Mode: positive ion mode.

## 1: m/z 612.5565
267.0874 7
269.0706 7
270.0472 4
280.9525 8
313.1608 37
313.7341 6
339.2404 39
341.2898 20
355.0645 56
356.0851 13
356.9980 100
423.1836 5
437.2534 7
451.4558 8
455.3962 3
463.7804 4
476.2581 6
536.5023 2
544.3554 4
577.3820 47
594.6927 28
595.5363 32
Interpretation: Ion formula probably C37H74NO5+. This scan alone may not settle the call. Some main peaks are unassigned, so the spectrum may be mixed. Eluted at 7.6 min.

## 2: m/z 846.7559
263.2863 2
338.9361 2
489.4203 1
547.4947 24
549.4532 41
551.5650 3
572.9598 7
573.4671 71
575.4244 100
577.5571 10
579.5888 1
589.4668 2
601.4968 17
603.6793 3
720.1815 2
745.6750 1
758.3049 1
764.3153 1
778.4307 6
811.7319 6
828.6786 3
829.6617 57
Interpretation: Ion formula probably C53H100NO6+. This scan alone may not settle the call. Some main peaks are unassigned, so the spectrum may be mixed. Eluted at 8.2 min.

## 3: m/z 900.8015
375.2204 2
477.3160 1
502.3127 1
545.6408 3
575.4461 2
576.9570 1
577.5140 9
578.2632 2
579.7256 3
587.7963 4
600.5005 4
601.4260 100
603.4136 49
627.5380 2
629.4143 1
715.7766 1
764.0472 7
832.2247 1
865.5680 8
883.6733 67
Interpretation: Ion formula probably C57H106NO6+. Some main peaks are unassigned, so the spectrum may be mixed. Eluted at 8.3 min.

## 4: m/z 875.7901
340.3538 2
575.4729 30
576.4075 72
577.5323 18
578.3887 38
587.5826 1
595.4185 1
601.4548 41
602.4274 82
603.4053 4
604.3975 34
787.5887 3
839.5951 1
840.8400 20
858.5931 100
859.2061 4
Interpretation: Ion formula probably C55H104NO6+. The selected precursor is its M+1 isotope peak. Eluted at 8.3 min.

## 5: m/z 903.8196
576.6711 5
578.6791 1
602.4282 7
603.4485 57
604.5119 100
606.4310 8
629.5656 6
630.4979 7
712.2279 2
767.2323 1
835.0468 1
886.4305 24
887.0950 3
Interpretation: Ion formula probably C57H108NO6+. Eluted at 8.6 min.

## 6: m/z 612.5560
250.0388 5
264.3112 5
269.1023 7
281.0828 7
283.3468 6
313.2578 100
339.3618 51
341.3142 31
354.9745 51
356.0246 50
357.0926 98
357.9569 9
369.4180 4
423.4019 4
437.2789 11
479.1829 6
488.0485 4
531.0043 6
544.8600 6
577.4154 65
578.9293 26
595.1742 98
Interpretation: Ion formula probably C37H74NO5+. This scan alone may not settle the call. Some main peaks are unassigned, so the spectrum may be mixed. Eluted at 8.7 min.

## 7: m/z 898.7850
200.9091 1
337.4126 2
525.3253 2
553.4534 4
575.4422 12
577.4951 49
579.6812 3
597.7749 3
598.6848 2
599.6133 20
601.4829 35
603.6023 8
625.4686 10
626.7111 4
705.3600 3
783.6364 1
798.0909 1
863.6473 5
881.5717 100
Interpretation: Ion formula probably C57H104NO6+. Some main peaks are unassigned, so the spectrum may be mixed. Eluted at 8.8 min.

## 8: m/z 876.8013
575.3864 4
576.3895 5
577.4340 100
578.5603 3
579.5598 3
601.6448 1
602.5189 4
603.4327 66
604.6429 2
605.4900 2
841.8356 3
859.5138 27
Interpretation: Ion formula probably C55H106NO6+. This scan alone may not settle the call. Some main peaks are unassigned, so the spectrum may be mixed. Eluted at 9.1 min.

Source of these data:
Organism: Mus musculus
Instrument: LTQ-FT Thermo Scientific
Sample metadata: method: phospholipid positive mode LC-MS, FT-ICR; material: hepatocyte lipid droplets; treatment: fed high-fat diet; genotype: wild type
Project: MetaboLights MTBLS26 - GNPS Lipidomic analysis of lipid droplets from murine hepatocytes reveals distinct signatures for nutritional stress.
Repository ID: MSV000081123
